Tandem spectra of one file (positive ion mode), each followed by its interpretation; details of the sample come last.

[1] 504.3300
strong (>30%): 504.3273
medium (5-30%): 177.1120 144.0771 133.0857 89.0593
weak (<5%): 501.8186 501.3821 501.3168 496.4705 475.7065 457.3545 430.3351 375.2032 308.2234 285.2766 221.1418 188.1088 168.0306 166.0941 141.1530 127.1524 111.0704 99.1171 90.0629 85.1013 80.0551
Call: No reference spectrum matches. No formula scored well. By mass alone: 99.1171 C7H15+, 89.0593 C4H9O2+, 85.1013 C6H13+. Possible markers: 89.0593 (polyethylene glycol unit). It comes off at 374 s.

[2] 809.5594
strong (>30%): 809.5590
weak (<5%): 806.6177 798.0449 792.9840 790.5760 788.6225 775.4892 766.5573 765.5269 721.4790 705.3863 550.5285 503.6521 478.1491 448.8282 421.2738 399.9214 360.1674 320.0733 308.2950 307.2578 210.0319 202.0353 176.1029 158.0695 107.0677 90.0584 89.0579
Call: Ion formula probably C40H82NaO14+. Another ion of the same compound would help confirm this. It comes off at 381 s.

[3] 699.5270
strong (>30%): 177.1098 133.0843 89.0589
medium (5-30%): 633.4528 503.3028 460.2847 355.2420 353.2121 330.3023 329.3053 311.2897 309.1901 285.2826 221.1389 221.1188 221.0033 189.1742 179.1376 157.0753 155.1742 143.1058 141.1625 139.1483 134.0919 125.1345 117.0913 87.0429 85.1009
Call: Ion formula probably C36H75O12+. Another ion of the same compound would help confirm this. It comes off at 383 s.

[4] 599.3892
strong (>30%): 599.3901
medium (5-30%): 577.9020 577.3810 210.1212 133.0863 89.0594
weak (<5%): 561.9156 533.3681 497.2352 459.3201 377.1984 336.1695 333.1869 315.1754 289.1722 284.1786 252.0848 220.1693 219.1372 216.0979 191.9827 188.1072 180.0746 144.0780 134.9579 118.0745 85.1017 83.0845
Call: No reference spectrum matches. No formula scored well. By mass alone: 133.0863 C6H13O3+, 89.0594 C4H9O2+, 85.1017 C6H13+, 83.0845 C6H11+. Possible markers: 133.0863 (polyethylene glycol unit), 89.0594 (polyethylene glycol unit). It comes off at 393 s.

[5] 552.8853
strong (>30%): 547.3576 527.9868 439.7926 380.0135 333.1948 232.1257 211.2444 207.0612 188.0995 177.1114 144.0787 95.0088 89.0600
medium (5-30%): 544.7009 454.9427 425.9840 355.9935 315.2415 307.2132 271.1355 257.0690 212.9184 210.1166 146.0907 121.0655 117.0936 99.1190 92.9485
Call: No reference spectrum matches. No formula scored well. By mass alone: 121.0655 C8H9O+, 89.0600 C4H9O2+. Possible markers: 89.0600 (polyethylene glycol unit). It comes off at 395 s.

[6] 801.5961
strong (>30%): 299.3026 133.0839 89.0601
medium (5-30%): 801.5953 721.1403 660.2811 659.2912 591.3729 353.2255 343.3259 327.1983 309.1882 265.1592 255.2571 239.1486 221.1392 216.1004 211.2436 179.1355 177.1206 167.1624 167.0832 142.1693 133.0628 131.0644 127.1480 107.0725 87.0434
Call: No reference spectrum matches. No formula scored well. By mass alone: 127.1480 C9H19+, 89.0601 C4H9O2+, 87.0434 C4H7O2+. Possible markers: 89.0601 (polyethylene glycol unit). It comes off at 403 s.

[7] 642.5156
strong (>30%): 642.5226 626.4900 625.4915 415.2559 343.3230 299.2955 177.1101 133.0861 89.0592
medium (5-30%): 627.5051 603.4454 537.4357 362.9529 353.2086 309.1928 255.2652 223.1632 221.1380 211.2370 175.0973 142.1831 141.1564 127.1451 125.1329 117.0909 111.1179 107.0670 85.1041
Call: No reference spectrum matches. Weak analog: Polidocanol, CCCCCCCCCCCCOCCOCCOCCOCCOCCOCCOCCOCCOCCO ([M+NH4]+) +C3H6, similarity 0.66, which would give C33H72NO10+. No formula scored well. By mass alone: 133.0861 C6H13O3+, 125.1329 C9H17+, 89.0592 C4H9O2+. Possible markers: 133.0861 (polyethylene glycol unit), 89.0592 (polyethylene glycol unit). It comes off at 409 s.

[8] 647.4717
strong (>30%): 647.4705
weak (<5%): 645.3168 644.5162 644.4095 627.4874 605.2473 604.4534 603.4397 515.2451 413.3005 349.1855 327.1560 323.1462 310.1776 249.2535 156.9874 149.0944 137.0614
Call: Ion formula probably C33H68NaO10+. Another ion of the same compound would help confirm this. It comes off at 410 s.

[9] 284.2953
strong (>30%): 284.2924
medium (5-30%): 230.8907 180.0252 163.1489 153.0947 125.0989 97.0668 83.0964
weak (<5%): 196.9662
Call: Ion formula probably C18H38NO+. It comes off at 420 s.

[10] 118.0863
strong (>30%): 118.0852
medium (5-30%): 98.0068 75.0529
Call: Ion formula probably C5H12NO2+. A better scan would help confirm this. It comes off at 458 s.
